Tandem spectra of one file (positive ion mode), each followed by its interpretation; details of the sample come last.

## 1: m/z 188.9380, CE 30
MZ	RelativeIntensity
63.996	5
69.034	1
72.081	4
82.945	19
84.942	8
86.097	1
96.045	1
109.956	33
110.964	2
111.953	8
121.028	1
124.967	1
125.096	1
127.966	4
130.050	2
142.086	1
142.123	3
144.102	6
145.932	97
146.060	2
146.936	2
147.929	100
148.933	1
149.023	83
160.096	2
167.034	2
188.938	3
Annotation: Reads as inorganic or metal-containing ion. Retention time: 7.5 min.

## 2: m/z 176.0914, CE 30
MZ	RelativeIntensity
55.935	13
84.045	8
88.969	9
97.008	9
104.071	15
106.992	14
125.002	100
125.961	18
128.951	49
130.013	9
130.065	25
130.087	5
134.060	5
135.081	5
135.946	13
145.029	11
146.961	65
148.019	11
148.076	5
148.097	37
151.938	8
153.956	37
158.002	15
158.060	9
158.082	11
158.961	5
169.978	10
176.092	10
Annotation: Ion C7H14NO4+, likely [M+H]+ of C7H13NO4; structure open. Much of the strong signal is not assigned to this ion. The spectrum may be mixed. Retention time: 7.5 min.

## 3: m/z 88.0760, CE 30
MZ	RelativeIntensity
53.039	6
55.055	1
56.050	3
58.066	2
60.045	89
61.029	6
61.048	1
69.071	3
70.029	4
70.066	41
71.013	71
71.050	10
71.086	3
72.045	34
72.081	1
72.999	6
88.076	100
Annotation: Mass differences fit NH3 to 71.050, H2O to 70.066, C2H4 to 60.045. By mass alone: 72.045 C3H6NO+, 71.050 C4H7O+, 70.066 C4H8N+. Retention time: 7.6 min.

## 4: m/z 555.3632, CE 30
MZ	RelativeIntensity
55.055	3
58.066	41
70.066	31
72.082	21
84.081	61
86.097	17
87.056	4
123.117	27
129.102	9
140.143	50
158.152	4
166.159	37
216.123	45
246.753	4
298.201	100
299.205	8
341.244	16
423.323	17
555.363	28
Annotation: Ion C29H51N2O8+, likely [M+H]+ of C29H50N2O8; structure open. Retention time: 7.7 min.
Peaks: 555.363 C29H51N2O8+ precursor; 423.323 C24H43N2O4+; 341.244 C18H33N2O4+; 298.201 C16H28NO4+; 216.123 C10H18NO4+; 166.159 C11H20N+; 140.143 C9H18N+; 129.102 C6H13N2O+; 123.117 C9H15+; 86.097 C5H12N+; 84.081 C5H10N+; 72.082 C4H10N+; 70.066 C4H8N+; 58.066 C3H8N+

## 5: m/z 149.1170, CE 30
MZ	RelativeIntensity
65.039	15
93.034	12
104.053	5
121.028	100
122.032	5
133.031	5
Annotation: Best ion formula, uncertain: C7H17O3+. The spectrum may be mixed. Retention time: 7.7 min.

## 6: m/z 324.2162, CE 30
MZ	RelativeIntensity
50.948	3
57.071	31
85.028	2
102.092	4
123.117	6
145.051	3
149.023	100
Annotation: Ion C18H30NO4+, likely [M+NH4]+ of C18H26O4; structure open. Likely class: Benzene and substituted derivatives. Retention time: 7.7 min.
Peaks: 149.023 C8H5O3+; 123.117 C9H15+; 57.071 C4H9+
Structure candidates for C18H26O4 [M+NH4]+, most likely first: Dipentyl phthalate, CCCCCOC(=O)c1ccccc1C(=O)OCCCCC: 17%; CC(C)CCCOC(=O)c1ccccc1C(=O)OCC(C)C: 10%; Monoisodecyl phthalate, CC(C)CCCCCCCOC(=O)c1ccccc1C(=O)O: 7%; 1-O-hexyl 2-O-(2-methylpropyl) benzene-1,2-dicarboxylate, CCCCCCOC(=O)c1ccccc1C(=O)OCC(C)C: 5%; Diisopentyl phthalate, CC(C)CCOC(=O)c1ccccc1C(=O)OCCC(C)C: 5%; something else: 56%

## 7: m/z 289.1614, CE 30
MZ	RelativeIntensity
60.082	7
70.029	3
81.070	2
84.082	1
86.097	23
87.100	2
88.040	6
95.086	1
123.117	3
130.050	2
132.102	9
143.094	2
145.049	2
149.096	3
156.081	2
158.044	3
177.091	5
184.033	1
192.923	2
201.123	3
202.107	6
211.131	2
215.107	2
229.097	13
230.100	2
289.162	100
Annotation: By mass alone: 149.096 C10H13O+, 123.117 C9H15+, 95.086 C7H11+, 88.040 C3H6NO2+, 86.097 C5H12N+, 81.070 C6H9+, 70.029 C3H4NO+. Retention time: 7.8 min.

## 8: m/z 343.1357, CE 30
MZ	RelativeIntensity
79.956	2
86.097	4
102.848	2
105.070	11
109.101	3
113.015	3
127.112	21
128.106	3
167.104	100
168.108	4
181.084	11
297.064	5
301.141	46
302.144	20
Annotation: Mass differences fit C6H10O5 to 181.084, C6H8O6 to 167.104. By mass alone: 127.112 C8H15O+, 105.070 C8H9+. Retention time: 7.8 min.

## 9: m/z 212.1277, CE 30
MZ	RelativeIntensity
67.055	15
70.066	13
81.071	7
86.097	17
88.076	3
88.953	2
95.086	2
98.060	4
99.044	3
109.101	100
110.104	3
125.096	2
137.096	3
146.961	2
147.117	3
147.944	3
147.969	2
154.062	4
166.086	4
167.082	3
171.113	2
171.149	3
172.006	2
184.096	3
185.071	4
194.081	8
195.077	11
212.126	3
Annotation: Ion C11H18NO3+, likely [M+H]+ of C11H17NO3; structure open. Retention time: 7.9 min.
Peaks: 212.126 C11H18NO3+ precursor; 109.101 C8H13+; 86.097 C5H12N+; 81.071 C6H9+; 70.066 C4H8N+; 67.055 C5H7+

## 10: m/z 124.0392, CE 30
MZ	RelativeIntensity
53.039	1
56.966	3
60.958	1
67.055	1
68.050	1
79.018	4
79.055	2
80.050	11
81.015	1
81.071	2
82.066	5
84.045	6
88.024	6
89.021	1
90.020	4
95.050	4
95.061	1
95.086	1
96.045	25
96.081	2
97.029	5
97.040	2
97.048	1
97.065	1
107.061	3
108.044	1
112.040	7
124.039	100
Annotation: [M+H]+ of C6H5NO2; best candidate, uncertain: nicotinic acid, O=C(O)c1cccnc1. Retention time: 7.9 min.
Peaks: 124.039 C6H6NO2+ precursor; 97.029 C5H5O2+ (HCN lost); 96.045 C5H6NO+ (CO lost); 80.050 C5H6N+ (CO2 lost); 79.018 C5H3O+ (CH3NO lost); 68.050 C4H6N+ (C2O2 lost)
Structure candidates for C6H5NO2 [M+H]+, most likely first: nicotinic acid, O=C(O)c1cccnc1: 58%; Isonicotinic acid, O=C(O)c1ccncc1: 8%; something else: 34%

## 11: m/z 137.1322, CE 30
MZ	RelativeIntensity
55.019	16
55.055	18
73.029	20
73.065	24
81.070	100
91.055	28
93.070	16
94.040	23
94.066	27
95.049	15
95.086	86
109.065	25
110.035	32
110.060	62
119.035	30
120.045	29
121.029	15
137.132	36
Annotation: Composition C10H17+; not identified further. The spectrum may be mixed. Retention time: 7.9 min.

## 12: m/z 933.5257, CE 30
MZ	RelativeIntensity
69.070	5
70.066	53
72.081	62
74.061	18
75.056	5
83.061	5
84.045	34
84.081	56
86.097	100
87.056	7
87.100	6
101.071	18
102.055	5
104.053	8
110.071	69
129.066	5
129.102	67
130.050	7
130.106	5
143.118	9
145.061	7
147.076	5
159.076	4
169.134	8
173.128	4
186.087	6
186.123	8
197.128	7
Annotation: By mass alone: 169.134 C9H17N2O+, 145.061 C5H9N2O3+, 143.118 C7H15N2O+, 130.050 C5H8NO3+, 129.102 C6H13N2O+, 129.066 C5H9N2O2+, 110.071 C5H8N3+, 101.071 C4H9N2O+, 87.056 C3H7N2O+, 86.097 C5H12N+, 84.081 C5H10N+, 84.045 C4H6NO+, 75.056 C2H7N2O+, 74.061 C3H8NO+, 72.081 C4H10N+, 70.066 C4H8N+. The spectrum may be mixed. Retention time: 8.0 min.

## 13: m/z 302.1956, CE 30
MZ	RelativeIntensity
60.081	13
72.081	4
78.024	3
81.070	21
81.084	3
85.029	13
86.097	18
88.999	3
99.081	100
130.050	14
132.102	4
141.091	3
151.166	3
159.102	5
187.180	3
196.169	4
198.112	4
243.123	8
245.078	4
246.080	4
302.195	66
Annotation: Ion C15H28NO5+, likely [M+H]+ of C15H27NO5; structure open. Retention time: 8.1 min.
Peaks: 302.195 C15H28NO5+ precursor; 243.123 C12H19O5+ (C3H9N lost); 159.102 C8H15O3+; 130.050 C5H8NO3+; 99.081 C6H11O+; 86.097 C5H12N+; 85.029 C4H5O2+; 81.070 C6H9+; 60.081 C3H10N+

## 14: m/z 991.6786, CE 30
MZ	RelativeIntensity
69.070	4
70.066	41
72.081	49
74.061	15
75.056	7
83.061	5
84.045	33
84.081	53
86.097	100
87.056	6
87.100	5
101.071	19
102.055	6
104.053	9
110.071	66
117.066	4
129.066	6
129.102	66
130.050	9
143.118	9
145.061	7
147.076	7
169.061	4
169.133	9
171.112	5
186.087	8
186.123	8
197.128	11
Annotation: By mass alone: 147.076 C5H11N2O3+, 145.061 C5H9N2O3+, 143.118 C7H15N2O+, 130.050 C5H8NO3+, 129.102 C6H13N2O+, 129.066 C5H9N2O2+, 110.071 C5H8N3+, 102.055 C4H8NO2+, 101.071 C4H9N2O+, 87.056 C3H7N2O+, 86.097 C5H12N+, 84.081 C5H10N+, 84.045 C4H6NO+, 83.061 C4H7N2+, 75.056 C2H7N2O+, 74.061 C3H8NO+, 72.081 C4H10N+, 70.066 C4H8N+. The spectrum may be mixed. Retention time: 8.1 min.

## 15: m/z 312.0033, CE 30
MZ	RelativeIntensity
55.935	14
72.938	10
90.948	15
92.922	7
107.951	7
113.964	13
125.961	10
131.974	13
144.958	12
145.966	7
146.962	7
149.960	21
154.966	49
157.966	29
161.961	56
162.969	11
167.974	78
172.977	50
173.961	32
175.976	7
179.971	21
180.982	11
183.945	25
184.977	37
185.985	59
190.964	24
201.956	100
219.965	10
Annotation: Reads as inorganic or metal-containing ion. Retention time: 8.1 min.

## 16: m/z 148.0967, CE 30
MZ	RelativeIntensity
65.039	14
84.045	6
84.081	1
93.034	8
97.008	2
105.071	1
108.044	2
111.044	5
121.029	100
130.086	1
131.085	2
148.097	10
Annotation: Composition C6H14NO3+; not identified further. Much of the strong signal is not assigned to this ion. The spectrum may be mixed. Retention time: 8.1 min.

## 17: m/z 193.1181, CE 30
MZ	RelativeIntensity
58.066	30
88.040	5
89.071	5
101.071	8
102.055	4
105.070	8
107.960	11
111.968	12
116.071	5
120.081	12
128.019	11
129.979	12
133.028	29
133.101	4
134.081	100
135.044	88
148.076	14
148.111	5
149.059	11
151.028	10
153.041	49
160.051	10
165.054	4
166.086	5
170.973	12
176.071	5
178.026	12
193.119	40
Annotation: Best ion formula, uncertain: C7H17N2O4+. This spectrum alone may not be enough to confirm it. The spectrum may be mixed. Retention time: 8.2 min.

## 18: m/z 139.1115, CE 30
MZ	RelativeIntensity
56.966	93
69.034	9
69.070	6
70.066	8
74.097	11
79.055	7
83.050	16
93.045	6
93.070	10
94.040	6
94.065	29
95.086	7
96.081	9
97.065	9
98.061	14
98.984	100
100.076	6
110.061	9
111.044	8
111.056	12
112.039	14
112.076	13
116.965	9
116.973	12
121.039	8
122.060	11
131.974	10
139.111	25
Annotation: Composition C9H15O+; not identified further. May be an in-source fragment. Much of the strong signal is not assigned to this ion. The spectrum may be mixed. Retention time: 8.2 min.

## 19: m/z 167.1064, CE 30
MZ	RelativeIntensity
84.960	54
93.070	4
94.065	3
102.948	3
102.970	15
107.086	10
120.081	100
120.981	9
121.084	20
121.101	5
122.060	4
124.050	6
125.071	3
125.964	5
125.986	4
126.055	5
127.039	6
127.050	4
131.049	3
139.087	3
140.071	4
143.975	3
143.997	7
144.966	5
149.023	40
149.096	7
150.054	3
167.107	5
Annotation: By mass alone: 149.096 C10H13O+, 124.050 C5H6N3O+, 120.081 C8H10N+, 107.086 C8H11+. The spectrum may be mixed. Retention time: 8.3 min.

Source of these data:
Organism: Mus musculus
Acquired on: Thermo Q Exactive Orbitrap
Strain: C57BL/6
Time: day 21 after surgery
Method: positive mode
Treatment: unilateral ischemia-reperfusion (UIR)
Material: kidney
This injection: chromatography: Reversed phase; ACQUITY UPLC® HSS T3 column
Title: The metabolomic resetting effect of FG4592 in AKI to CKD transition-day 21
